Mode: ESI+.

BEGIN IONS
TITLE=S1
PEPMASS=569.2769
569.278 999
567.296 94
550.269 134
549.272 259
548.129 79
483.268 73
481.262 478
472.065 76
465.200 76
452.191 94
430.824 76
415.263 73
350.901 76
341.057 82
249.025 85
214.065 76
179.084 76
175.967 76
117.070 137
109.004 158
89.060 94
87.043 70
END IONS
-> Neutral losses: HF to 549.272. Fragments with one fitting formula: 117.070 C9H9+, 89.060 C4H9O2+, 87.043 C4H7O2+. Eluted at 158 s.

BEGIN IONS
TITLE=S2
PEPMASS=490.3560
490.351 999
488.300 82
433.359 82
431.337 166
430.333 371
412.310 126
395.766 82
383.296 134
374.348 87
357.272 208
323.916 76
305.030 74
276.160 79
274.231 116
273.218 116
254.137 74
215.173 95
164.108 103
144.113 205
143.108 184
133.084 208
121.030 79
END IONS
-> Best ion formula, uncertain: C29H48NO5+. This scan alone may not settle the call. Eluted at 259 s.

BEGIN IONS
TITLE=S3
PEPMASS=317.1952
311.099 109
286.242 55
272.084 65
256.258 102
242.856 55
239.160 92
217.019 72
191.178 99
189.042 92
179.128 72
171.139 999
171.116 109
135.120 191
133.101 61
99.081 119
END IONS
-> Fragments with one fitting formula: 171.139 C10H19O2+, 99.081 C6H11O+. Tentative formulas, best first: C16H29O6+ (48% of fragment height). Eluted at 293 s.

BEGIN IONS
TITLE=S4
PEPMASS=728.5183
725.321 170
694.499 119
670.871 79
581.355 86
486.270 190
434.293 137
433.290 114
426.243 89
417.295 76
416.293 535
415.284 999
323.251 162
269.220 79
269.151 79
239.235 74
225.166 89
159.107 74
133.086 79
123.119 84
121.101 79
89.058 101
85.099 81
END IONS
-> Fragments with one fitting formula: 121.101 C9H13+. Eluted at 323 s.

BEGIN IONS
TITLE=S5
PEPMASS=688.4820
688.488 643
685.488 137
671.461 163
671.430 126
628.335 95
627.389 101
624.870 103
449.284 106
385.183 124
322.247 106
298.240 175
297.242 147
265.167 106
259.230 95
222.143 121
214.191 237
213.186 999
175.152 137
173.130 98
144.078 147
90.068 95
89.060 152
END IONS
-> Best ion formula, uncertain: C33H70NO13+. This spectrum alone may not be enough to confirm it. Eluted at 356 s.

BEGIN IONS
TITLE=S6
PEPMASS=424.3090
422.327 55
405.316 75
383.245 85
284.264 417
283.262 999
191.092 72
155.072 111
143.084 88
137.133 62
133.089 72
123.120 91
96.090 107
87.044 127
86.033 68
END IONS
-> Fragments with one fitting formula: 137.133 C10H17+, 87.044 C4H7O2+. Eluted at 444 s.

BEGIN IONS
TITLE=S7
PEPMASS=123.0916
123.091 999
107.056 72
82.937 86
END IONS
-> Best ion formula, uncertain: C7H11N2+. This scan alone may not settle the call. Eluted at 628 s.

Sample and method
Species: Homo sapiens
MS platform: maXis
Study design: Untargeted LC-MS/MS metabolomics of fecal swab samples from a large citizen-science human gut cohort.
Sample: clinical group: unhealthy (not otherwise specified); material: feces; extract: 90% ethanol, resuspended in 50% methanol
Title: AmericanGut3K dataset
Repository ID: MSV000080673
